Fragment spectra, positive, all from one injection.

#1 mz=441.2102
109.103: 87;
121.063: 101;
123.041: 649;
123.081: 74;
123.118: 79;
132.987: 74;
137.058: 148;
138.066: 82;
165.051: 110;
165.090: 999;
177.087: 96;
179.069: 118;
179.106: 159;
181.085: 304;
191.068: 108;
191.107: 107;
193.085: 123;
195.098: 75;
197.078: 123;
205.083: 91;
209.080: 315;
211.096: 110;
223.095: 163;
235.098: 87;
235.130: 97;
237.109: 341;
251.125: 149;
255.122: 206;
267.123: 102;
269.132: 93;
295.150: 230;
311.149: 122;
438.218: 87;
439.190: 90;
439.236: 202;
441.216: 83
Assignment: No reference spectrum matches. Formula: undetermined. Mass differences fit C6H10O4 to 295.150. Low-mass fragments fit 123.118 C9H15+. Eluted at 8.0 min.

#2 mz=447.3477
135.082: 62 [C9H11O+];
149.096: 90 [C10H13O+];
164.116: 44;
165.090: 139 [C10H13O2+];
175.036: 44;
177.089: 50;
181.047: 42;
184.889: 51;
189.127: 39 [C13H17O+];
195.066: 255 [C10H11O4+];
205.121: 58 [C13H17O2+];
209.080: 112 [C11H13O4+];
219.136: 38 [C14H19O2+];
223.097: 174 [C12H15O4+];
233.115: 52 [C14H17O3+];
237.113: 310 [C13H17O4+];
238.117: 55;
251.128: 203 [C14H19O4+ (loss of C14H28)];
265.097: 39;
265.141: 136 [C15H21O4+ (loss of C13H26)];
279.153: 60;
307.188: 53 [C18H27O4+ (loss of C10H20)];
321.210: 54 [C19H29O4+ (loss of C9H18)];
377.270: 44 [C23H37O4+ (loss of C5H10)];
427.359: 44;
445.286: 36;
445.327: 124;
447.347: 999 [C28H47O4+ (precursor)]
Assignment: Best ion formula, uncertain: C28H47O4+. Eluted at 8.2 min.

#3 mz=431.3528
90.977: 56;
123.039: 54;
123.079: 59 [C8H11O+];
151.075: 999 [C9H11O2+];
152.077: 112;
159.118: 49 [C12H15+];
165.092: 51 [C10H13O2+];
179.070: 45 [C10H11O3+];
181.083: 55;
191.062: 46;
209.078: 58;
255.118: 42
Assignment: Ion C28H47O3+, likely [M+H]+ of C28H46O3; structure open. Eluted at 7.8 min.
Candidates for C28H46O3 [M+H]+, with the chance of each: 0.08 Cc1c(O)cc2c(c1C)OC(C)(CCCC(C)CCCC(C)CCCC(C)C=O)CC2 (in silico); 0.04 Cc1c(O)cc2c(c1C)OC(C)(CCCC(C)CCCC(C)CCCC(C)C)CC2=O; 0.03 Cc1c(O)cc2c(c1C)OC(C)(CCCC(C)CCCC(C)CCC1OC1(C)C)CC2 (in silico); 0.85 none of these

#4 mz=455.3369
111.081: 24 [C7H11O+];
115.037: 127 [C3H8NaO3+];
121.061: 19 [C6H10NaO+];
123.042: 43;
123.081: 32 [C8H11O+];
123.117: 16 [C9H15+];
133.100: 18;
135.116: 24;
137.058: 22;
137.132: 16;
149.097: 13 [C10H13O+];
149.134: 13 [C11H17+];
151.075: 13 [C9H11O2+];
159.115: 14;
164.082: 13;
181.084: 34;
184.890: 18;
193.083: 17;
197.077: 21 [C8H14NaO4+];
209.074: 23;
235.172: 12 [C15H23O2+];
237.114: 14;
255.124: 14;
267.116: 16;
295.151: 13;
309.139: 12;
453.243: 19;
455.337: 999 [C24H48NaO6+ (precursor)]
Assignment: Best ion formula, uncertain: C24H48NaO6+. This scan alone may not settle the call. Eluted at 7.3 min.

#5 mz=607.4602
123.042: 42;
137.057: 23 [C6H10NaO2+];
149.097: 17 [C10H13O+];
151.082: 18;
165.091: 61 [C10H13O2+];
179.070: 17;
197.077: 26 [C8H14NaO4+];
200.951: 36;
209.081: 22 [C11H13O4+];
237.110: 17;
249.111: 22;
253.105: 15;
255.126: 16;
267.121: 16;
279.238: 19;
293.211: 30;
295.154: 38;
306.075: 18;
309.169: 25;
311.239: 18 [C22H31O+];
313.162: 16;
337.190: 21;
337.237: 264;
338.238: 61;
477.249: 17;
587.451: 17;
605.301: 20;
605.353: 22;
605.437: 37;
607.458: 999 [C34H64NaO7+ (precursor)]
Assignment: Best ion formula, uncertain: C34H64NaO7+. This scan alone may not settle the call. Eluted at 7.4 min.

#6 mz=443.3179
91.054: 26;
93.071: 39;
95.086: 28;
109.102: 61 [C8H13+];
121.061: 26;
121.099: 23;
123.042: 78;
123.080: 59 [C8H11O+];
133.102: 28;
135.080: 33;
135.117: 39;
137.059: 45 [C8H9O2+];
147.118: 21;
149.095: 88 [C10H13O+];
151.075: 999 [C9H11O2+];
152.078: 94;
159.116: 21;
161.135: 21;
163.114: 26;
163.149: 30;
165.051: 23;
165.091: 50 [C10H13O2+];
175.150: 25;
176.081: 23;
177.091: 95 [C11H13O2+];
178.093: 29;
179.066: 22;
189.090: 31;
190.092: 26;
191.107: 460 [C12H15O2+];
192.111: 87;
197.081: 34;
205.122: 424 [C13H17O2+];
206.123: 23;
237.181: 53;
255.118: 25
Assignment: Tentatively CC(=CCCC1(C)CCc2c(C)c(O)cc(C)c2O1)CCC=C(C)CCCC(C)C(=O)O or a related isomer (C28H42O4, [M+H]+). Eluted at 7.8 min.
Candidates for C28H42O4 [M+H]+, with the chance of each: 0.08 CC(=CCCC1(C)CCc2c(C)c(O)cc(C)c2O1)CCC=C(C)CCCC(C)C(=O)O; 0.08 COc1cc(C)c2c(c1)CCC(C)(CCC=C(C)CCC=C(C)CCCC(C)C(=O)O)O2; 0.07 CC(=CCCC1(C)CCc2cc(O)c(C)c(C)c2O1)CCC=C(C)CCCC(C)C(=O)O (in silico); 0.04 COC(=O)C(C)CCCC(C)=CCCC(C)=CCCC1(C)CCc2cc(O)cc(C)c2O1; 0.73 none of these

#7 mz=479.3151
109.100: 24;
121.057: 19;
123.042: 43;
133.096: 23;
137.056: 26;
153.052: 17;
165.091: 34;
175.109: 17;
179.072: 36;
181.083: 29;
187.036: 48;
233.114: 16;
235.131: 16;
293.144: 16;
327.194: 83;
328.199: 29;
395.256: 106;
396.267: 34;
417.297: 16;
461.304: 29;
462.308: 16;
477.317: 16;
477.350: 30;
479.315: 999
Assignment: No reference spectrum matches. Formula: undetermined. Mass differences fit H2O to 461.304. Low-mass fragments fit 133.096 C5H13N2O2+. Eluted at 7.5 min.

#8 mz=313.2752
67.055: 149 [C5H7+];
69.070: 139 [C5H9+];
79.057: 105;
81.070: 402 [C6H9+];
83.048: 67 [C5H7O+];
83.087: 346 [C6H11+];
91.055: 209 [C7H7+];
93.069: 282 [C7H9+];
95.086: 999 [C7H11+];
97.065: 134 [C6H9O+];
97.101: 371 [C7H13+];
105.069: 188 [C8H9+];
107.085: 357 [C8H11+];
109.102: 419 [C8H13+];
119.085: 279 [C9H11+ (loss of C10H26O3)];
121.101: 388 [C9H13+ (loss of C10H24O3)];
123.043: 103;
123.082: 113 [C8H11O+ (loss of C11H26O2)];
123.119: 170;
133.100: 368 [C10H13+ (loss of C9H24O3)];
135.117: 412 [C10H15+ (loss of C9H22O3)];
136.118: 75;
137.097: 66 [C9H13O+ (loss of C10H24O2)];
137.131: 118 [C10H17+ (loss of C9H20O3)];
147.116: 236 [C11H15+ (loss of C8H22O3)];
149.133: 216 [C11H17+ (loss of C8H20O3)];
151.112: 78 [C10H15O+ (loss of C9H22O2)];
161.132: 184 [C12H17+ (loss of C7H20O3)];
163.149: 246 [C12H19+ (loss of C7H18O3)];
175.149: 130;
181.085: 86;
183.064: 82;
189.165: 120;
203.177: 69;
263.239: 138 [C18H31O+ (loss of CH6O2)];
311.182: 67
Assignment: Best ion formula, uncertain: C19H37O3+. Eluted at 7.6 min.

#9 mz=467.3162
97.064: 5;
121.062: 5 [C6H10NaO+];
121.103: 7 [C9H13+];
123.043: 21;
139.073: 6 [C6H12NaO2+];
149.097: 21 [C10H13O+];
150.102: 7;
155.014: 6;
163.072: 6 [C8H12NaO2+];
165.093: 9 [C10H13O2+];
169.050: 6 [C8H9O4+];
179.107: 9 [C11H15O2+];
181.084: 13 [C8H14NaO3+];
193.082: 18 [C9H14NaO3+];
197.079: 5;
209.079: 8;
221.083: 5 [C12H13O4+];
221.117: 7;
223.094: 14;
237.114: 14 [C13H17O4+];
253.131: 5;
293.138: 7;
317.245: 120;
318.251: 22;
319.246: 6;
345.242: 5;
379.172: 6;
405.256: 7;
465.246: 16;
465.307: 19;
467.316: 999 [C28H44NaO4+ (precursor)]
Assignment: Ion C28H44NaO4+, likely [M+Na]+ of C28H44O4; structure open. Another ion of the same compound would help confirm this. Eluted at 7.2 min.

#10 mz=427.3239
81.072: 65;
95.086: 64 [C7H11+];
105.071: 97 [C8H9+];
109.101: 145 [C8H13+];
123.041: 153;
123.115: 122;
133.101: 87 [C10H13+];
137.060: 67 [C8H9O2+];
145.103: 67 [C11H13+];
147.115: 87;
149.135: 64;
151.076: 999 [C9H11O2+];
152.078: 56;
153.127: 54 [C10H17O+];
165.053: 52 [C9H9O3+];
165.094: 60;
169.028: 76;
175.147: 67 [C13H19+];
177.091: 86 [C11H13O2+];
179.118: 60;
183.064: 59;
187.149: 66 [C14H19+];
189.088: 79;
191.107: 496 [C12H15O2+];
195.098: 53;
205.124: 88 [C13H17O2+];
209.077: 93;
221.081: 78;
223.095: 96;
237.112: 90;
253.108: 63;
313.277: 74 [C19H37O3+ (loss of C9H6)];
324.329: 65;
413.341: 105;
425.219: 63;
425.255: 67
Assignment: Best ion formula, uncertain: C28H43O3+. Eluted at 7.2 min.

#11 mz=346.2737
123.082: 48 [C8H11O+];
179.143: 31;
317.182: 60;
346.273: 999 [C20H37NNaO2+ (precursor)]
Assignment: Best ion formula, uncertain: C20H37NNaO2+. Another ion of the same compound would help confirm this. Eluted at 7.2 min.

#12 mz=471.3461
123.043: 98 [C7H7O2+];
135.118: 45 [C10H15+];
137.059: 67 [C8H9O2+];
140.067: 58;
181.088: 45 [C10H13O3+];
193.086: 73 [C11H13O3+];
197.079: 105 [C10H13O4+];
209.082: 152 [C11H13O4+];
223.099: 40 [C12H15O4+];
283.110: 49;
321.274: 70;
471.348: 999 [C30H47O4+ (precursor)]
Assignment: Best ion formula, uncertain: C30H47O4+. This scan alone may not settle the call. Eluted at 7.7 min.

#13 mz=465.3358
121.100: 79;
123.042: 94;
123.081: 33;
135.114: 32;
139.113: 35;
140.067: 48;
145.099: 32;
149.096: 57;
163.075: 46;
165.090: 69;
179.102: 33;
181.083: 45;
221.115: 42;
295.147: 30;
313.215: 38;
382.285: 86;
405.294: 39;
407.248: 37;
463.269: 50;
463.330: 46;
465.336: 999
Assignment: Best ion formula, uncertain: C24H50O6P+. This scan alone may not settle the call. Eluted at 7.3 min.

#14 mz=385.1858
107.087: 443 [C8H11+];
109.102: 619 [C8H13+];
119.087: 712 [C9H11+];
121.064: 785 [C8H9O+];
121.102: 931 [C9H13+];
123.044: 999 [C7H7O2+];
123.114: 409;
127.074: 414 [C7H11O2+];
133.099: 478;
137.056: 682;
159.119: 755 [C12H15+];
163.074: 726 [C10H11O2+];
163.113: 541 [C11H15O+];
179.107: 546 [C11H15O2+];
183.062: 604;
191.181: 370 [C14H23+ (loss of C5H6O8)];
235.130: 550 [C14H19O3+ (loss of C5H10O5)];
237.111: 648 [C13H17O4+ (loss of C6H12O4)];
253.105: 370 [C13H17O5+ (loss of C6H12O3)];
255.125: 726 [C13H19O5+ (loss of C6H10O3)];
277.219: 429;
369.285: 638
Assignment: Tentatively Artesunate, CC1CCC2C(C)C(OC(=O)CCC(=O)O)OC3OC4(C)CCC1C32OO4 or a related isomer (C19H28O8, [M+H]+). Class: Prenol lipids. This scan alone may not settle the call. Eluted at 7.3 min.
Candidates for C19H28O8 [M+H]+, with the chance of each: 0.27 Artesunate, CC1CCC2C(C)C(OC(=O)CCC(=O)O)OC3OC4(C)CCC1C32OO4; 0.08 CC1CCC2C(C)C(C(=O)OCCC(=O)O)OC3OC4(C)CCC1C32OO4; 0.05 CC1C(OC(=O)CCC(=O)O)OC2OC3(C)CCC4(OO3)C(C)CCC1C24; 0.60 none of these

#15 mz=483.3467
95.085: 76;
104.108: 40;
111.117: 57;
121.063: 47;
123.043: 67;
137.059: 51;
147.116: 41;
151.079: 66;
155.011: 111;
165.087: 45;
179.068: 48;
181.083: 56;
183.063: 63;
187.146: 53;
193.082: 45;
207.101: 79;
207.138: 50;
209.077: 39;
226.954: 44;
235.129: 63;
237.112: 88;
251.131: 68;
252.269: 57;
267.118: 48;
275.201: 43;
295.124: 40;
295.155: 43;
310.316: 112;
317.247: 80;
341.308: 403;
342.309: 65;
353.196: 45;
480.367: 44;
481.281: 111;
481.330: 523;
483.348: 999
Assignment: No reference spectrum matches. Formula: undetermined. Low-mass fragments fit 111.117 C8H15+, 104.108 C5H14NO+. Eluted at 7.1 min.

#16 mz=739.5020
86.097: 561 [C5H12N+];
87.100: 46;
116.071: 418 [C5H10NO2+];
120.081: 491 [C8H10N+];
123.041: 79 [C2H7N2O4+];
165.050: 27;
181.087: 46 [C10H13O3+];
197.078: 48 [C5H13N2O6+];
209.085: 41;
211.096: 34;
233.165: 225 [C14H21N2O+];
234.170: 59;
237.111: 25;
253.105: 44;
261.160: 130 [C15H21N2O2+];
263.140: 662 [C14H19N2O3+];
264.143: 115;
294.143: 28;
295.151: 32;
325.166: 32;
346.276: 138 [C22H36NO2+];
364.283: 131;
365.292: 33;
426.238: 27;
431.366: 37;
435.183: 25;
459.360: 999;
460.363: 252;
461.364: 36;
477.369: 122;
478.374: 50;
507.389: 25;
624.448: 74;
737.486: 735;
737.798: 38;
737.993: 551
Assignment: Ion C42H67N4O7+, likely [M+H]+ of C42H66N4O7; structure open. This scan alone may not settle the call. Eluted at 7.8 min.

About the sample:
Organism: Mus musculus
Acquired on: maXis
Preparation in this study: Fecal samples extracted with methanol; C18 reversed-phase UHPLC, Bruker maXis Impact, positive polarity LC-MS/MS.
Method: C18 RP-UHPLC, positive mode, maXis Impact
Material: feces
Extract: methanol
Dataset: SEED Mouse Fecal
Tags: mouse, fecal, SEED
